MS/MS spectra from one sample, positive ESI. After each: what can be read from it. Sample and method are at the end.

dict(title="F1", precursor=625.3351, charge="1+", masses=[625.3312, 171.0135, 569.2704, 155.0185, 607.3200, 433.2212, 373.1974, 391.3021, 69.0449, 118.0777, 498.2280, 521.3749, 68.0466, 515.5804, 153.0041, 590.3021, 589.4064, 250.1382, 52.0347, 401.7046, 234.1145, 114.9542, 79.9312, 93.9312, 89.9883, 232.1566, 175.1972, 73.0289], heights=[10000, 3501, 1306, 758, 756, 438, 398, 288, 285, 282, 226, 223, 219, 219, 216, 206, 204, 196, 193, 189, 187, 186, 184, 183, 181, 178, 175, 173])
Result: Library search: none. Formula: undetermined. Losses from the precursor: C4H8 to 569.2704. It comes off at 11.3 min.

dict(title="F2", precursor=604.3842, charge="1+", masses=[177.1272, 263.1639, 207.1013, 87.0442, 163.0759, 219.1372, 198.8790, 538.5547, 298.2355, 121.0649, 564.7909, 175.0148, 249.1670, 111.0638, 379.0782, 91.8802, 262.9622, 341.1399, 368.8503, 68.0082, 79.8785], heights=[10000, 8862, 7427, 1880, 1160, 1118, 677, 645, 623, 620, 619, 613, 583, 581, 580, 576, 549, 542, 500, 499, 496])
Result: [M+NH4]+ of C34H50O8, probably Cc1cc(CCC(=O)OCCOCCOCCOC(=O)CCc2cc(C)c(O)c(C(C)(C)C)c2)cc(C(C)(C)C)c1O. Likely class: Benzene and substituted derivatives. Estimated probability 0.82. It comes off at 10.6 min.
Peak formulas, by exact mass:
  m/z 298.2355 C17H32NO3+
  m/z 263.1639 C16H23O3+ (piece *CCOC(=O)CCc1cc(C)c(O)c(C(C)(C)C)c1)
  m/z 219.1372 C14H19O2+ (piece *C(=O)CCc1cc(C)c(O)c(C(C)(C)C)c1)
  m/z 207.1013 C12H15O3+
  m/z 177.1272 C12H17O+ (piece *Cc1cc(C)c(O)c(C(C)(C)C)c1)
  m/z 163.0759 C10H11O2+
  m/z 121.0649 C8H9O+
  m/z 87.0442 C4H7O2+
Ranked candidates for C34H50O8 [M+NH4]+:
  Cc1cc(CCC(=O)OCCOCCOCCOC(=O)CCc2cc(C)c(O)c(C(C)(C)C)c2)cc(C(C)(C)C)c1O: 0.82
  something else: 0.18

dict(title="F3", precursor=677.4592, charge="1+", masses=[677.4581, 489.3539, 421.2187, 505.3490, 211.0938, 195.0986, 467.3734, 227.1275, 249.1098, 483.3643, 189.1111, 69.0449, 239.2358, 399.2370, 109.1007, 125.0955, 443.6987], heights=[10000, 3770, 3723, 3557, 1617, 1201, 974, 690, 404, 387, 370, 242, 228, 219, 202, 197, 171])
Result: Best ion formula, uncertain: C37H66NaO9+. It comes off at 11.4 min.
Peak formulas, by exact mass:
  m/z 677.4581 C37H66NaO9+ precursor
  m/z 467.3734 C28H51O5+
  m/z 421.2187 C21H34NaO7+
  m/z 239.2358 C16H31O+
  m/z 227.1275 C12H19O4+
  m/z 211.0938 C9H16NaO4+
  m/z 195.0986 C9H16NaO3+
  m/z 189.1111 C9H17O4+
  m/z 125.0955 C8H13O+
  m/z 109.1007 C8H13+

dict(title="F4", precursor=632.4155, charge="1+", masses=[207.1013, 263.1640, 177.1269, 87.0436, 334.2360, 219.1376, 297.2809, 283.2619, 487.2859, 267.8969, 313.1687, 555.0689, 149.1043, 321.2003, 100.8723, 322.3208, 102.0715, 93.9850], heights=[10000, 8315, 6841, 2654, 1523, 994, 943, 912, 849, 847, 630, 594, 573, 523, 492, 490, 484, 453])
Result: C36H58NO8+; most likely C36H54O8 as [M+NH4]+. No structure assigned. Estimated probability 0.72. It comes off at 10.9 min.
Peak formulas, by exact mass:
  m/z 334.2360 C20H32NO3+
  m/z 283.2619 C18H35O2+
  m/z 263.1640 C16H23O3+
  m/z 219.1376 C14H19O2+
  m/z 207.1013 C12H15O3+
  m/z 177.1269 C12H17O+
  m/z 87.0436 C4H7O2+
Ranked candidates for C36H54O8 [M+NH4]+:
  Cc1cc(CCC(=O)OCCOCCCCOCCOC(=O)CCc2cc(C)c(O)c(C(C)(C)C)c2)cc(C(C)(C)C)c1O (in silico): 0.16
  something else: 0.84

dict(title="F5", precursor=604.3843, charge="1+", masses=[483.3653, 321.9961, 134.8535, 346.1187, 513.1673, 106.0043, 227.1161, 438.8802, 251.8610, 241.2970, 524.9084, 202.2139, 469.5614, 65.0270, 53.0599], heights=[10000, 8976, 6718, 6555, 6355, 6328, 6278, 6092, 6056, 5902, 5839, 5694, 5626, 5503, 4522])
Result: The ion is C34H54NO8+. A better scan would help confirm this. It comes off at 11.3 min.

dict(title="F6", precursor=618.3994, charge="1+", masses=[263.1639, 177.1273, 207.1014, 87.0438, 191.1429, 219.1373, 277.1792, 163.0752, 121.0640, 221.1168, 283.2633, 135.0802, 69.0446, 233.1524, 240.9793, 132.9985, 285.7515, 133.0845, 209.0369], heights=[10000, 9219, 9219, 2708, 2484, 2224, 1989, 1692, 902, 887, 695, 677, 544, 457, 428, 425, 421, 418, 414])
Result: C35H56NO8+; most likely C35H52O8 as [M+NH4]+. No structure assigned. Likely class: Benzene and substituted derivatives. Estimated probability 0.92. It comes off at 10.8 min.
Peak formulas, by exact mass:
  m/z 283.2633 C18H35O2+
  m/z 277.1792 C17H25O3+
  m/z 263.1639 C16H23O3+
  m/z 233.1524 C15H21O2+
  m/z 221.1168 C13H17O3+
  m/z 219.1373 C14H19O2+
  m/z 207.1014 C12H15O3+
  m/z 191.1429 C13H19O+
  m/z 177.1273 C12H17O+
  m/z 163.0752 C10H11O2+
  m/z 135.0802 C9H11O+
  m/z 121.0640 C8H9O+
  m/z 87.0438 C4H7O2+
Ranked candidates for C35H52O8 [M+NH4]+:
  COc1c(C)cc(CCC(=O)OCCOCCOCCOC(=O)CCc2cc(C)c(O)c(C(C)(C)C)c2)cc1C(C)(C)C: 0.06
  CCC(C)(C)c1cc(CCC(=O)OCCOCCOCCOC(=O)CCc2cc(C)c(O)c(C(C)(C)C)c2)cc(C)c1O (in silico): 0.05
  Cc1cc(CCC(=O)OCCOCCOCCOC(=O)CCc2cc(C(C)(C)C)c(O)c(C)c2C)cc(C(C)(C)C)c1O (in silico): 0.03
  something else: 0.86

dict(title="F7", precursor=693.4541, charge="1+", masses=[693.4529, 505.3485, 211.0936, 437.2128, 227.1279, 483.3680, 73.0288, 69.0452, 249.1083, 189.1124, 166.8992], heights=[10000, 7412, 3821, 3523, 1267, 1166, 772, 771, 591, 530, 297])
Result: Best ion formula, uncertain: C37H66NaO10+. It comes off at 11.1 min.
Peak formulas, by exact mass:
  m/z 693.4529 C37H66NaO10+ precursor
  m/z 437.2128 C21H34NaO8+
  m/z 249.1083 C12H18NaO4+
  m/z 227.1279 C12H19O4+
  m/z 211.0936 C9H16NaO4+
  m/z 189.1124 C9H17O4+
  m/z 73.0288 C3H5O2+

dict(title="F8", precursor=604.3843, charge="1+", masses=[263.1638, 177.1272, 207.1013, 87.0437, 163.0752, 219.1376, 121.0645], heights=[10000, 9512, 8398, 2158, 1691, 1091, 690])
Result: [M+NH4]+ of C34H50O8, probably Cc1cc(CCC(=O)OCCOCCOCCOC(=O)CCc2cc(C)c(O)c(C(C)(C)C)c2)cc(C(C)(C)C)c1O. Likely class: Benzene and substituted derivatives. Estimated probability 0.85. It comes off at 11.0 min.
Peak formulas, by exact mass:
  m/z 263.1638 C16H23O3+ (piece *CCOC(=O)CCc1cc(C)c(O)c(C(C)(C)C)c1)
  m/z 219.1376 C14H19O2+ (piece *C(=O)CCc1cc(C)c(O)c(C(C)(C)C)c1)
  m/z 207.1013 C12H15O3+
  m/z 177.1272 C12H17O+ (piece *Cc1cc(C)c(O)c(C(C)(C)C)c1)
  m/z 163.0752 C10H11O2+
  m/z 121.0645 C8H9O+
  m/z 87.0437 C4H7O2+
Ranked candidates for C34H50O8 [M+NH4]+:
  Cc1cc(CCC(=O)OCCOCCOCCOC(=O)CCc2cc(C)c(O)c(C(C)(C)C)c2)cc(C(C)(C)C)c1O: 0.85
  something else: 0.15

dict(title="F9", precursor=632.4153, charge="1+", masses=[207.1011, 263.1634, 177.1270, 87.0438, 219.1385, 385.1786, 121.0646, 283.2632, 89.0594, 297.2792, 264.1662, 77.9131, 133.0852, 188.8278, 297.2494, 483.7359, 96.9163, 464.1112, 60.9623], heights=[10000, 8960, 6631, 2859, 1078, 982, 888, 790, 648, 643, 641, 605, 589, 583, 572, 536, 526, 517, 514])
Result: C36H58NO8+; most likely C36H54O8 as [M+NH4]+. No structure assigned. Estimated probability 0.73. It comes off at 10.8 min.
Peak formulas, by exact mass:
  m/z 297.2792 C19H37O2+
  m/z 283.2632 C18H35O2+
  m/z 263.1634 C16H23O3+
  m/z 219.1385 C14H19O2+
  m/z 207.1011 C12H15O3+
  m/z 177.1270 C12H17O+
  m/z 121.0646 C8H9O+
  m/z 87.0438 C4H7O2+
Ranked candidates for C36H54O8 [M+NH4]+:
  Cc1cc(CCC(=O)OCCOCCCCOCCOC(=O)CCc2cc(C)c(O)c(C(C)(C)C)c2)cc(C(C)(C)C)c1O (in silico): 0.16
  something else: 0.84

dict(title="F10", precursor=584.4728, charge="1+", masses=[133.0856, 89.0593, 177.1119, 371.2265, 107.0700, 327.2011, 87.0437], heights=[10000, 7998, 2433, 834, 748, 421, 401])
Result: Tentatively CCCCCCCCCCCCCCOCCOCCOCCOCCOCCOCCOCCOCCO or a related isomer (C30H62O9, [M+NH4]+). Likely class: Organooxygen compounds. Estimated probability 0.63. It comes off at 10.6 min.
Peak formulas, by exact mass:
  m/z 371.2265 C16H35O9+
  m/z 327.2011 C14H31O8+
  m/z 177.1119 C8H17O4+
  m/z 133.0856 C6H13O3+
  m/z 107.0700 C4H11O3+
  m/z 89.0593 C4H9O2+
  m/z 87.0437 C4H7O2+
Ranked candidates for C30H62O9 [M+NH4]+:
  CCCCCCCCCCCCCCOCCOCCOCCOCCOCCOCCOCCOCCO: 0.63
  something else: 0.37

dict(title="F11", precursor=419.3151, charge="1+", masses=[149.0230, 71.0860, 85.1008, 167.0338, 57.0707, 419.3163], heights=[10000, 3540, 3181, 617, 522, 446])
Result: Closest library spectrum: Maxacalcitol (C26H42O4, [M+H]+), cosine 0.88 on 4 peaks; too weak to name it. Candidate ion formulas, none certain: C26H43O4+ (score 0.86, explains 70%). Top candidate: [M+H]+ of C26H42O4. Assuming C26H43O4+: assigned ions: 167.0338 C8H7O4+, 149.0230 C8H5O3+, 85.1008 C6H13+, 71.0860 C5H11+, 57.0707 C4H9+. It comes off at 11.6 min.

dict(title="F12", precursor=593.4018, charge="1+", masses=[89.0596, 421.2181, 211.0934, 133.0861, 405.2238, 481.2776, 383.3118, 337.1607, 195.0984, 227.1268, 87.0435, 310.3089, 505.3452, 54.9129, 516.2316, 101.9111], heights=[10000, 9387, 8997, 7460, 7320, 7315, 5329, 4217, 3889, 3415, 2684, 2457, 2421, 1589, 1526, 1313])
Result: Best ion formula, uncertain: C32H58NaO8+. It comes off at 11.4 min.
Peak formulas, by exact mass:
  m/z 505.3452 C28H50NaO6+ loss of C4H8O2
  m/z 481.2776 C24H42NaO8+ loss of C8H16
  m/z 421.2181 C21H34NaO7+ loss of C11H24O
  m/z 405.2238 C21H34NaO6+ loss of C11H24O2
  m/z 337.1607 C16H26NaO6+
  m/z 227.1268 C12H19O4+
  m/z 211.0934 C9H16NaO4+
  m/z 195.0984 C9H16NaO3+
  m/z 87.0435 C4H7O2+

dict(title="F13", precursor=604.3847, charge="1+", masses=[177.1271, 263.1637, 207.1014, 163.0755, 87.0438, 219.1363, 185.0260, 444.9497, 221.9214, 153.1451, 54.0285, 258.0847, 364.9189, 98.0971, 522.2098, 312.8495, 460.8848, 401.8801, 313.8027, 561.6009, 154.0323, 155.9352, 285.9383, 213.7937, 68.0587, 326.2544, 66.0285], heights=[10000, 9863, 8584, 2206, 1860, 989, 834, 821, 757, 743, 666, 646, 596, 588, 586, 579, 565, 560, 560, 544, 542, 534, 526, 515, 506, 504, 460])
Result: [M+NH4]+ of C34H50O8, probably Cc1cc(CCC(=O)OCCOCCOCCOC(=O)CCc2cc(C)c(O)c(C(C)(C)C)c2)cc(C(C)(C)C)c1O. Likely class: Benzene and substituted derivatives. Estimated probability 0.81. It comes off at 10.8 min.
Peak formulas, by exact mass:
  m/z 263.1637 C16H23O3+ (piece *CCOC(=O)CCc1cc(C)c(O)c(C(C)(C)C)c1)
  m/z 219.1363 C14H19O2+ (piece *C(=O)CCc1cc(C)c(O)c(C(C)(C)C)c1)
  m/z 207.1014 C12H15O3+
  m/z 177.1271 C12H17O+ (piece *Cc1cc(C)c(O)c(C(C)(C)C)c1)
  m/z 163.0755 C10H11O2+
  m/z 87.0438 C4H7O2+
Ranked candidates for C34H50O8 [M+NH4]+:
  Cc1cc(CCC(=O)OCCOCCOCCOC(=O)CCc2cc(C)c(O)c(C(C)(C)C)c2)cc(C(C)(C)C)c1O: 0.81
  something else: 0.19

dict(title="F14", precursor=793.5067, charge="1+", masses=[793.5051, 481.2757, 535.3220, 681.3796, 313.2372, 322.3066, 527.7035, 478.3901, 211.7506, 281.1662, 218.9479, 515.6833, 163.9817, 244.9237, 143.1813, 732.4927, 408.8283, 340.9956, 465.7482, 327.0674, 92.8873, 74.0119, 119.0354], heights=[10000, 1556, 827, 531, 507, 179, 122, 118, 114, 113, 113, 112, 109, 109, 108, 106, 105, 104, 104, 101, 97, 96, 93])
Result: C42H74NaO12+; most likely C42H74O12 as [M+Na]+. No structure assigned. Another ion of the same compound would help confirm this. Estimated probability 0.71. It comes off at 11.5 min.
Peak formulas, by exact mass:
  m/z 793.5051 C42H74NaO12+ precursor
  m/z 681.3796 C34H58NaO12+ loss of C8H16
  m/z 327.0674 C12H16NaO9+
  m/z 313.2372 C18H33O4+

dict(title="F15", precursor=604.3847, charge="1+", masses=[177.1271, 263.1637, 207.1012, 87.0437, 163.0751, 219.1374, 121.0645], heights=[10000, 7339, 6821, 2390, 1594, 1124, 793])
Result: [M+NH4]+ of C34H50O8, probably Cc1cc(CCC(=O)OCCOCCOCCOC(=O)CCc2cc(C)c(O)c(C(C)(C)C)c2)cc(C(C)(C)C)c1O. Likely class: Benzene and substituted derivatives. Estimated probability 0.85. It comes off at 11.4 min.
Peak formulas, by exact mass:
  m/z 263.1637 C16H23O3+ (piece *CCOC(=O)CCc1cc(C)c(O)c(C(C)(C)C)c1)
  m/z 219.1374 C14H19O2+ (piece *C(=O)CCc1cc(C)c(O)c(C(C)(C)C)c1)
  m/z 207.1012 C12H15O3+
  m/z 177.1271 C12H17O+ (piece *Cc1cc(C)c(O)c(C(C)(C)C)c1)
  m/z 163.0751 C10H11O2+
  m/z 121.0645 C8H9O+
  m/z 87.0437 C4H7O2+
Ranked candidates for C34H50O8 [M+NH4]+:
  Cc1cc(CCC(=O)OCCOCCOCCOC(=O)CCc2cc(C)c(O)c(C(C)(C)C)c2)cc(C(C)(C)C)c1O: 0.85
  something else: 0.15

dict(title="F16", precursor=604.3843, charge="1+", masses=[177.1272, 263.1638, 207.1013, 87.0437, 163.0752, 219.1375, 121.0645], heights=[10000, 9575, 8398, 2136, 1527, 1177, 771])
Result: [M+NH4]+ of C34H50O8, probably Cc1cc(CCC(=O)OCCOCCOCCOC(=O)CCc2cc(C)c(O)c(C(C)(C)C)c2)cc(C(C)(C)C)c1O. Likely class: Benzene and substituted derivatives. Estimated probability 0.85. It comes off at 10.8 min.
Peak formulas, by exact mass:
  m/z 263.1638 C16H23O3+ (piece *CCOC(=O)CCc1cc(C)c(O)c(C(C)(C)C)c1)
  m/z 219.1375 C14H19O2+ (piece *C(=O)CCc1cc(C)c(O)c(C(C)(C)C)c1)
  m/z 207.1013 C12H15O3+
  m/z 177.1272 C12H17O+ (piece *Cc1cc(C)c(O)c(C(C)(C)C)c1)
  m/z 163.0752 C10H11O2+
  m/z 121.0645 C8H9O+
  m/z 87.0437 C4H7O2+
Ranked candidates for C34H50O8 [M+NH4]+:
  Cc1cc(CCC(=O)OCCOCCOCCOC(=O)CCc2cc(C)c(O)c(C(C)(C)C)c2)cc(C(C)(C)C)c1O: 0.85
  something else: 0.15

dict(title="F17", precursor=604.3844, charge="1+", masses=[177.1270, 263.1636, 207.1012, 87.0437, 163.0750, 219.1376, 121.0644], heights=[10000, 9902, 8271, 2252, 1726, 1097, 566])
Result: [M+NH4]+ of C34H50O8, probably Cc1cc(CCC(=O)OCCOCCOCCOC(=O)CCc2cc(C)c(O)c(C(C)(C)C)c2)cc(C(C)(C)C)c1O. Likely class: Benzene and substituted derivatives. Estimated probability 0.85. It comes off at 11.1 min.
Peak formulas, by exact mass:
  m/z 263.1636 C16H23O3+ (piece *CCOC(=O)CCc1cc(C)c(O)c(C(C)(C)C)c1)
  m/z 219.1376 C14H19O2+ (piece *C(=O)CCc1cc(C)c(O)c(C(C)(C)C)c1)
  m/z 207.1012 C12H15O3+
  m/z 177.1270 C12H17O+ (piece *Cc1cc(C)c(O)c(C(C)(C)C)c1)
  m/z 163.0750 C10H11O2+
  m/z 121.0644 C8H9O+
  m/z 87.0437 C4H7O2+
Ranked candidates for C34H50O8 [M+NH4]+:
  Cc1cc(CCC(=O)OCCOCCOCCOC(=O)CCc2cc(C)c(O)c(C(C)(C)C)c2)cc(C(C)(C)C)c1O: 0.85
  something else: 0.15

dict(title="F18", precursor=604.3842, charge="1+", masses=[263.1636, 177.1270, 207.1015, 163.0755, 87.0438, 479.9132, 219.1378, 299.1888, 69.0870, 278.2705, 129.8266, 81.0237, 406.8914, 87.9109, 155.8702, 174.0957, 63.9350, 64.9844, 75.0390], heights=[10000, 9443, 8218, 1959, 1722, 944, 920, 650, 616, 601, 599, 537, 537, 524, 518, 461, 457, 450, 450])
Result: [M+NH4]+ of C34H50O8, probably Cc1cc(CCC(=O)OCCOCCOCCOC(=O)CCc2cc(C)c(O)c(C(C)(C)C)c2)cc(C(C)(C)C)c1O. Likely class: Benzene and substituted derivatives. Estimated probability 0.82. It comes off at 10.6 min.
Peak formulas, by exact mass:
  m/z 263.1636 C16H23O3+ (piece *CCOC(=O)CCc1cc(C)c(O)c(C(C)(C)C)c1)
  m/z 219.1378 C14H19O2+ (piece *C(=O)CCc1cc(C)c(O)c(C(C)(C)C)c1)
  m/z 207.1015 C12H15O3+
  m/z 177.1270 C12H17O+ (piece *Cc1cc(C)c(O)c(C(C)(C)C)c1)
  m/z 163.0755 C10H11O2+
  m/z 87.0438 C4H7O2+
Ranked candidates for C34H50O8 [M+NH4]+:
  Cc1cc(CCC(=O)OCCOCCOCCOC(=O)CCc2cc(C)c(O)c(C(C)(C)C)c2)cc(C(C)(C)C)c1O: 0.82
  something else: 0.18

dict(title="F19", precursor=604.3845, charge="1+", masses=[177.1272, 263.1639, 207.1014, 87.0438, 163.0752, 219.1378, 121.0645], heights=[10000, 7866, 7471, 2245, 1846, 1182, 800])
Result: [M+NH4]+ of C34H50O8, probably Cc1cc(CCC(=O)OCCOCCOCCOC(=O)CCc2cc(C)c(O)c(C(C)(C)C)c2)cc(C(C)(C)C)c1O. Likely class: Benzene and substituted derivatives. Estimated probability 0.85. It comes off at 11.5 min.
Peak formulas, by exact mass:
  m/z 263.1639 C16H23O3+ (piece *CCOC(=O)CCc1cc(C)c(O)c(C(C)(C)C)c1)
  m/z 219.1378 C14H19O2+ (piece *C(=O)CCc1cc(C)c(O)c(C(C)(C)C)c1)
  m/z 207.1014 C12H15O3+
  m/z 177.1272 C12H17O+ (piece *Cc1cc(C)c(O)c(C(C)(C)C)c1)
  m/z 163.0752 C10H11O2+
  m/z 121.0645 C8H9O+
  m/z 87.0438 C4H7O2+
Ranked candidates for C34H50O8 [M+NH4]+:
  Cc1cc(CCC(=O)OCCOCCOCCOC(=O)CCc2cc(C)c(O)c(C(C)(C)C)c2)cc(C(C)(C)C)c1O: 0.85
  something else: 0.15

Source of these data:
Mass spectrometer: LTQ Orbitrap Elite
Run type: blank
Study: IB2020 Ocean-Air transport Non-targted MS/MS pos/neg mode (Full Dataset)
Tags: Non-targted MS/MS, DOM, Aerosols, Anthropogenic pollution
